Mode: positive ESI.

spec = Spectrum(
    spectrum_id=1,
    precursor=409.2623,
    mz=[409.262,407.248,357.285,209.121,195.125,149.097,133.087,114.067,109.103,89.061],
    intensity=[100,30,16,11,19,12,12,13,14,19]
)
Low-mass fragments fit 109.103 C8H13+, 89.061 C4H9O2+. Possible markers: 89.061 (polyethylene glycol unit). Tentative formulas, best first: C20H41O6S+ 0.37. Eluted at 5.5 min.

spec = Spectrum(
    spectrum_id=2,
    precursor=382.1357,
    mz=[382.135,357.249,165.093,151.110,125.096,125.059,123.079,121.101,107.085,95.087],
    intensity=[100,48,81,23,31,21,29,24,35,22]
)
Low-mass fragments fit 95.087 C7H11+. Eluted at 6.1 min.

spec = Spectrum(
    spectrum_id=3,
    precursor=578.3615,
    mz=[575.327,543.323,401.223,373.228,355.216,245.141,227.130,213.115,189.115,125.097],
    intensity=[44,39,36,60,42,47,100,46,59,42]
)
Precursor loses H2O + NH3 to 543.323. Eluted at 5.5 min.

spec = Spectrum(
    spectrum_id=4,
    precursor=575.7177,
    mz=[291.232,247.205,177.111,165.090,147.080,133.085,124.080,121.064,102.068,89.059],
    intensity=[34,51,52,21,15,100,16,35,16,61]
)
Low-mass fragments fit 89.059 C4H9O2+. Possible markers: 89.059 (polyethylene glycol unit). Eluted at 6.9 min.

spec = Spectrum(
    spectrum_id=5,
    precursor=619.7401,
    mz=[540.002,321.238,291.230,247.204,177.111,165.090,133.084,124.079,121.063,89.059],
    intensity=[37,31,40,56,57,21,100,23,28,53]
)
Low-mass fragments fit 89.059 C4H9O2+. Possible markers: 89.059 (polyethylene glycol unit). Eluted at 6.8 min.

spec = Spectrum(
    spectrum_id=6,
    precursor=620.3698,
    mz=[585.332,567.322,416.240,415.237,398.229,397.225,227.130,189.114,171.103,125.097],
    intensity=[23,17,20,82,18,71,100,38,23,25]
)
Ion formula probably C30H54NO12+. Eluted at 5.8 min.
Assigned peaks: 125.097 = C8H13O+; 171.103 = C9H15O3+; 189.114 = C9H17O4+; 227.130 = C12H19O4+; 397.225 = C21H33O7+; 415.237 = C21H35O8+; 567.322 = C30H47O10+ loss of 2 H2O + NH3; 585.332 = C30H49O11+ loss of H2O + NH3

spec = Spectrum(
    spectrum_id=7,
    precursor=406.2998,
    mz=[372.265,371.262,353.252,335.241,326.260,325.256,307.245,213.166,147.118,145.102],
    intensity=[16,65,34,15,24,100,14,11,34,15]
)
Likely formula C24H36O4 ([M+NH4]+, ion C24H40NO4+). Another ion of the same compound would help confirm this. Estimated probability 0.85. Eluted at 5.7 min.
Assigned peaks: 145.102 = C11H13+; 147.118 = C11H15+; 213.166 = C16H21+; 307.245 = C23H31+ loss of CH9NO4; 325.256 = C23H33O+ loss of CH7NO3; 335.241 = C24H31O+ loss of H9NO3; 353.252 = C24H33O2+ loss of 2 H2O + NH3; 371.262 = C24H35O3+ loss of H2O + NH3

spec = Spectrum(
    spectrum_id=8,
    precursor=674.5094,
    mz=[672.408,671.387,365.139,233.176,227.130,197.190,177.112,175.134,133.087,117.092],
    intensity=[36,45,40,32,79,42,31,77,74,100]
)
Ion formula probably C33H72NO12+. This spectrum alone may not be enough to confirm it. Estimated probability 0.53. Eluted at 5.9 min.
Assigned peaks: 117.092 = C6H13O2+; 133.087 = C6H13O3+; 175.134 = C9H19O3+; 177.112 = C8H17O4+; 197.190 = C13H25O+; 233.176 = C12H25O4+

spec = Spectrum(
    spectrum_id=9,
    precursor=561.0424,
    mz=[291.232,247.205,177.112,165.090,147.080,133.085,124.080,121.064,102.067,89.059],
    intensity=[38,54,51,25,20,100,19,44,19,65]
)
Low-mass fragments fit 89.059 C4H9O2+. Possible markers: 89.059 (polyethylene glycol unit). Eluted at 6.8 min.

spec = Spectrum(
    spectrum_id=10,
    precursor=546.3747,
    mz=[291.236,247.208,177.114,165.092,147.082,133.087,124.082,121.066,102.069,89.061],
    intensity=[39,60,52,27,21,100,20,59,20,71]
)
Low-mass fragments fit 89.061 C4H9O2+. Possible markers: 89.061 (polyethylene glycol unit). Eluted at 6.9 min.

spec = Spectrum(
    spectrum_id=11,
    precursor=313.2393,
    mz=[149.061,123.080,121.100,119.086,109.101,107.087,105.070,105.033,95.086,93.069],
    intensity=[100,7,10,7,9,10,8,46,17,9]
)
Likely formula C18H32O4 ([M+H]+, ion C18H33O4+). Estimated probability 0.71. Eluted at 5.9 min.
Assigned peaks: 93.069 = C7H9+; 95.086 = C7H11+; 105.033 = C7H5O+; 105.070 = C8H9+; 107.087 = C8H11+; 109.101 = C8H13+; 119.086 = C9H11+; 121.100 = C9H13+; 123.080 = C8H11O+; 149.061 = C9H9O2+

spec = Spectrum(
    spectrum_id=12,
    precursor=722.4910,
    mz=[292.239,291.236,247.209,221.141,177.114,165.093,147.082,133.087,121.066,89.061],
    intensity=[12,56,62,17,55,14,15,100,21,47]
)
Low-mass fragments fit 89.061 C4H9O2+. Possible markers: 89.061 (polyethylene glycol unit). Eluted at 6.9 min.

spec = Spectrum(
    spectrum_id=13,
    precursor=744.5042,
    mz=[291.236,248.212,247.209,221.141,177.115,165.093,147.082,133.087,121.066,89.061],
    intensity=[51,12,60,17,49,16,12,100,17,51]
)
Low-mass fragments fit 89.061 C4H9O2+. Possible markers: 89.061 (polyethylene glycol unit). Eluted at 6.9 min.

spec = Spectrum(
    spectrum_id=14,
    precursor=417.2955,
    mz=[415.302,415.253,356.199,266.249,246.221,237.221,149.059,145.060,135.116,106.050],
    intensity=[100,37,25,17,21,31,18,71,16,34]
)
Likely formula C21H40N2O6 ([M+H]+, ion C21H41N2O6+). A better scan would help confirm this. Estimated probability 0.80. Eluted at 6.3 min.
Assigned peaks: 106.050 = C3H8NO3+; 135.116 = C10H15+; 145.060 = C5H9N2O3+; 149.059 = C9H9O2+; 237.221 = C16H29O+; 266.249 = C17H32NO+
Structure candidates for C21H40N2O6 [M+H]+, most likely first: CCCCCCCCCCCCCC(O)CC(=O)NCC(=O)NC(CO)C(=O)O (in silico): 0.12; CC(C)CCCCCCCCCCC(O)CC(=O)NCC(=O)NC(CO)C(=O)O (in silico): 0.04; none of these: 0.84

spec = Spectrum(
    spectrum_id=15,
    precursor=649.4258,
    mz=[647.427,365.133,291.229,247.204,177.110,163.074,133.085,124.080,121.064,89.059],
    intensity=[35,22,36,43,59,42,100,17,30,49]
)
Low-mass fragments fit 89.059 C4H9O2+. Possible markers: 89.059 (polyethylene glycol unit). Eluted at 6.8 min.

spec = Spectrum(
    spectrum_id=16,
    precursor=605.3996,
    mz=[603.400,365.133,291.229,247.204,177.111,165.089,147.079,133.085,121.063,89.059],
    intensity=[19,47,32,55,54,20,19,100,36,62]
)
Low-mass fragments fit 89.059 C4H9O2+. Possible markers: 89.059 (polyethylene glycol unit). Eluted at 6.8 min.

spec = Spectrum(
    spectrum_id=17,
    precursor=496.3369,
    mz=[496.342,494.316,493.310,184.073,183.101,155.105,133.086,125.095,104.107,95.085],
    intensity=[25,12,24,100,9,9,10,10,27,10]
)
Ion formula probably C24H51NO7P+. Likely class: Glycerophospholipids. Estimated probability 0.66. Eluted at 6.5 min.
Assigned peaks: 95.085 = C7H11+; 104.107 = C5H14NO+; 125.095 = C8H13O+; 183.101 = C10H15O3+; 184.073 = C5H15NO4P+; 496.342 = precursor

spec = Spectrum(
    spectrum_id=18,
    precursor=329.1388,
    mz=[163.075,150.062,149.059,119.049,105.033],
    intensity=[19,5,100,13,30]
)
Tentatively 2-(2-benzoyloxyethoxy)ethyl 4-methylbenzoate, Cc1ccc(C(=O)OCCOCCOC(=O)c2ccccc2)cc1 (C19H20O5, [M+H]+). Likely class: Benzene and substituted derivatives. Estimated probability 0.59. Eluted at 6.4 min.
Assigned peaks: 105.033 = C7H5O+; 119.049 = C8H7O+; 149.059 = C9H9O2+; 163.075 = C10H11O2+
Structure candidates for C19H20O5 [M+H]+, most likely first: 2-(2-benzoyloxyethoxy)ethyl 4-methylbenzoate, Cc1ccc(C(=O)OCCOCCOC(=O)c2ccccc2)cc1: 0.59; none of these: 0.41

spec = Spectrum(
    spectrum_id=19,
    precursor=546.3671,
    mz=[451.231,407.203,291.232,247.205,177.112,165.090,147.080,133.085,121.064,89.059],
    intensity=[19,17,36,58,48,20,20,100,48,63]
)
Low-mass fragments fit 89.059 C4H9O2+. Possible markers: 89.059 (polyethylene glycol unit). Eluted at 6.9 min.

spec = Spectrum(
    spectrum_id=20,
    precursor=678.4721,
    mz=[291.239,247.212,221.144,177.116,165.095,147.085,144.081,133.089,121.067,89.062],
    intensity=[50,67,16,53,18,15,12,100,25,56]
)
Low-mass fragments fit 89.062 C4H9O2+. Possible markers: 89.062 (polyethylene glycol unit). Eluted at 6.9 min.

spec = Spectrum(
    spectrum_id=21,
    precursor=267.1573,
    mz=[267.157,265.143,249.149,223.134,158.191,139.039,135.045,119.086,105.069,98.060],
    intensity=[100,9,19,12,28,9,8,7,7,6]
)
Ion formula probably C15H23O4+. A better scan would help confirm this. Estimated probability 0.84. Eluted at 6.2 min.
Assigned peaks: 105.069 = C8H9+; 119.086 = C9H11+; 135.045 = C8H7O2+; 139.039 = C7H7O3+; 223.134 = C13H19O3+ loss of C2H4O; 249.149 = C15H21O3+ loss of H2O; 267.157 = precursor
Structure candidates for C15H22O4 [M+H]+, most likely first: CC1=COC2OC3(C)CCC4C(C)CCC1C24OO3: 0.16; none of these: 0.84

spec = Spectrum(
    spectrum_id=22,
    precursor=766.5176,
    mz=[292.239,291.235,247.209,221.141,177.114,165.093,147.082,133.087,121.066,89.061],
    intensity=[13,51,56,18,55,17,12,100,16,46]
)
Low-mass fragments fit 89.061 C4H9O2+. Possible markers: 89.061 (polyethylene glycol unit). Eluted at 6.9 min.

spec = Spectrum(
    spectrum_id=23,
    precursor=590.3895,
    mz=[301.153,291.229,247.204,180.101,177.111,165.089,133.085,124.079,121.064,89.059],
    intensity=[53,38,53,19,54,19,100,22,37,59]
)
Low-mass fragments fit 89.059 C4H9O2+. Possible markers: 89.059 (polyethylene glycol unit). Eluted at 6.8 min.

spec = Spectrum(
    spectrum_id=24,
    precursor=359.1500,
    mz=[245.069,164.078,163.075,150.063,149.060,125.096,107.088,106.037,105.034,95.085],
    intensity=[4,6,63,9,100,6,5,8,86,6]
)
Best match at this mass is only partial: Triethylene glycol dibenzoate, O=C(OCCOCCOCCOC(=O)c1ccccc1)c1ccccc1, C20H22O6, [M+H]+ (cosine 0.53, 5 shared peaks). Eluted at 6.1 min.

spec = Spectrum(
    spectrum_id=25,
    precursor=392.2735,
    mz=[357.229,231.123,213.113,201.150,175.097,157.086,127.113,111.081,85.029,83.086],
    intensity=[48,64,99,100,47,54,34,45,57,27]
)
Low-mass fragments fit 85.029 C4H5O2+, 83.086 C6H11+. Eluted at 5.9 min.

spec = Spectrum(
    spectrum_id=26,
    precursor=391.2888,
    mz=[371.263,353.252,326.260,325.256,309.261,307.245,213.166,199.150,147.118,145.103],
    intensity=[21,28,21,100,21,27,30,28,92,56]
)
Likely 12-Ketolithocholic acid, CC(CCC(=O)O)C1CCC2C3CCC4CC(O)CCC4(C)C3CC(=O)C12C or a close isomer (C24H38O4, [M+H]+). Likely class: Steroids and steroid derivatives. A better scan would help confirm this. Estimated probability 0.82. Eluted at 5.7 min.
Assigned peaks: 145.103 = C11H13+; 147.118 = C11H15+; 199.150 = C15H19+; 213.166 = C16H21+; 307.245 = C23H31+ loss of CH8O4; 309.261 = C23H33+ loss of CH6O4; 325.256 = C23H33O+ loss of CH6O3
Structure candidates for C24H38O4 [M+H]+, most likely first: 12-Ketolithocholic acid, CC(CCC(=O)O)C1CCC2C3CCC4CC(O)CCC4(C)C3CC(=O)C12C: 0.46; 7beta-Hydroxy-12-oxo-5beta-cholan-24-oic Acid, CC(CCC(=O)O)C1CCC2C3C(O)CC4CCCCC4(C)C3CC(=O)C12C: 0.04; none of these: 0.50

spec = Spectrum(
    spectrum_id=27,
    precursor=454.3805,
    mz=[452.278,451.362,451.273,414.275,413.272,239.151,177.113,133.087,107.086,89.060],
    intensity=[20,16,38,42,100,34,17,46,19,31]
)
Low-mass fragments fit 107.086 C8H11+, 89.060 C4H9O2+. Possible markers: 89.060 (polyethylene glycol unit). Eluted at 5.6 min.

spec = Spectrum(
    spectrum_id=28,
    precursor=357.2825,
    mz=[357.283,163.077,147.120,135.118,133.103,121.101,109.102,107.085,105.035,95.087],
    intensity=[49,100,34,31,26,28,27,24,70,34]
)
Ion formula probably C24H37O2+. Estimated probability 0.73. Eluted at 5.6 min.
Assigned peaks: 95.087 = C7H11+; 105.035 = C7H5O+; 107.085 = C8H11+; 109.102 = C8H13+; 121.101 = C9H13+; 133.103 = C10H13+; 135.118 = C10H15+; 163.077 = C10H11O2+

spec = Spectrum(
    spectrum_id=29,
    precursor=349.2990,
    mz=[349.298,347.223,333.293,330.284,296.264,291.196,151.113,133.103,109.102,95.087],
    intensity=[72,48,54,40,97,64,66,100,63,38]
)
Low-mass fragments fit 95.087 C7H11+. Eluted at 5.5 min.

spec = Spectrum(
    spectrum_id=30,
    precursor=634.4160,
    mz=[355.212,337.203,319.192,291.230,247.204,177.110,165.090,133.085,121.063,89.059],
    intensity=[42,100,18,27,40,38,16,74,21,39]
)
Low-mass fragments fit 89.059 C4H9O2+. Possible markers: 89.059 (polyethylene glycol unit). Eluted at 6.8 min.

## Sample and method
Sample origin: Homo sapiens
MS platform: impact
Preparation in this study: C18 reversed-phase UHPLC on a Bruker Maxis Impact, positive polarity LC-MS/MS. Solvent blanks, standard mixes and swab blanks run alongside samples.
Run details: material: Stool; method: C18 RP-UHPLC, positive mode, Bruker Maxis Impact
Data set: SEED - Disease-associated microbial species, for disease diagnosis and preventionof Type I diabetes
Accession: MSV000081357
